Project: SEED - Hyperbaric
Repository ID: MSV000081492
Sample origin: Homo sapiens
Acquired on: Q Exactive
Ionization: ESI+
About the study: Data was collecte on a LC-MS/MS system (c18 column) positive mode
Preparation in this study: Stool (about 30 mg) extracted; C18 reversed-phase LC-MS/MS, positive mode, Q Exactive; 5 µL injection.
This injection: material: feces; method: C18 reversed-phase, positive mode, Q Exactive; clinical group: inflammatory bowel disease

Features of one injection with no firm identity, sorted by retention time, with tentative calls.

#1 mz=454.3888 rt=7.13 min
454.390[40] <precursor>;
433.087[4];
427.890[4];
305.243[4];
266.235[4];
217.213[3];
130.040[3];
90.976[19];
85.028[100] <C4H5O2+>;
81.091[3];
60.081[13] <C3H10N+>
Call: The ion is C27H52NO4+. This scan alone may not settle the call. Confidence 0.95.

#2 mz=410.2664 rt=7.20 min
393.241[9] <C19H38O6P+ (NH3 lost)>;
355.355[6];
239.236[8] <C16H31O+ (C3H10NO5P lost)>;
155.010[100] <C3H8O5P+>;
111.117[7] <C8H15+>;
109.102[6] <C8H13+>;
104.926[6];
98.984[9] <H4O4P+>;
95.085[11] <C7H11+>;
90.977[22];
81.070[7] <C6H9+>;
71.086[11] <C5H11+>;
69.961[4];
67.055[5] <C5H7+>;
62.982[5];
57.071[11] <C4H9+>
Call: [M+NH4]+ of C19H37O6P; a weak lead is CPA(16:0/0:0), CCCCCCCCCCCCCCCC(=O)OCC1COP(=O)(O)O1 or something close to it. Confidence 0.67.
Ranked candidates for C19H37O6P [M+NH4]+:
  67% CPA(16:0/0:0), CCCCCCCCCCCCCCCC(=O)OCC1COP(=O)(O)O1
  33% not listed

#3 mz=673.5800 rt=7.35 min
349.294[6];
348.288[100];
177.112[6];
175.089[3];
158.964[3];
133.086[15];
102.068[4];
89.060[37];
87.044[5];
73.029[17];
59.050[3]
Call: Small ions: 133.086 C6H13O3+, 89.060 C4H9O2+, 87.044 C4H7O2+, 73.029 C3H5O2+. Commonly read as 89.060 (polyethylene glycol unit), though other structures fit.

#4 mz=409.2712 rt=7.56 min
238.881[4];
169.026[100] <C4H10O5P+>;
155.010[7] <C3H8O5P+>;
145.133[24];
128.107[24];
113.000[75] <CH6O4P+>;
97.101[6] <C7H13+>;
90.977[16];
86.096[7];
83.086[11] <C6H11+>;
79.919[4];
71.086[9] <C5H11+>;
69.070[10] <C5H9+>;
57.070[6] <C4H9+>;
57.034[4]
Call: Ion C20H42O6P+, likely [M+H]+ of C20H41O6P; structure open. Confidence 0.86.
Ranked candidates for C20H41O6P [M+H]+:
  19% CCCCCCCCCCCCCCCC1OCC(COP(=O)(O)OC)O1 (in silico)
  81% not listed

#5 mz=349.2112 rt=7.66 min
349.212[100] <precursor>;
129.840[3];
113.060[12] <C6H9O2+>;
63.978[2]
Call: Ion formula probably C19H29N2O4+. Confidence 0.51.

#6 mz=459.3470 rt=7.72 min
341.190[7];
287.231[7];
237.021[6];
205.123[10] <C13H17O2+>;
186.888[7];
166.094[7];
165.091[100] <C10H13O2+>;
109.101[6] <C8H13+>;
97.101[8] <C7H13+>;
95.085[11] <C7H11+>;
81.070[12] <C6H9+>;
69.070[9] <C5H9+>
Call: Ion C29H47O4+, likely [M+H]+ of C29H46O4; structure open. Class: Prenol lipids. Confidence 0.87.

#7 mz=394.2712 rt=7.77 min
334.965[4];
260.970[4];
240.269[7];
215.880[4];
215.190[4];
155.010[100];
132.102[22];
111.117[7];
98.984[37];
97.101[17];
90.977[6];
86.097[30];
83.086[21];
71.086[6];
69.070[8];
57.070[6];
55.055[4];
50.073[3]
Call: Formula candidates: C19H41NO5P+ 0.73. The first would be C19H40NO5P as [M+H]+. Assuming C19H41NO5P+: peaks explained: 240.269 C16H34N+, 155.010 C3H8O5P+, 132.102 C6H14NO2+, 111.117 C8H15+, 98.984 H4O4P+, 97.101 C7H13+, 86.097 C5H12N+, 83.086 C6H11+, 71.086 C5H11+, 69.070 C5H9+, 57.070 C4H9+, 55.055 C4H7+.

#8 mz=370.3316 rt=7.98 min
200.051[3];
184.889[15];
138.071[3];
132.102[74] <C6H14NO2+>;
86.096[100] <C5H12N+>;
76.007[3]
Call: Ion C22H44NO3+, likely [M+H]+ of C22H43NO3; structure open. Class: Carboxylic acids and derivatives. Confidence 0.97.
Ranked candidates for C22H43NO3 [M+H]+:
  20% Leu-C16:0, CCCCCCCCCCCCCCCC(=O)NC(CC(C)C)C(=O)O
  80% not listed
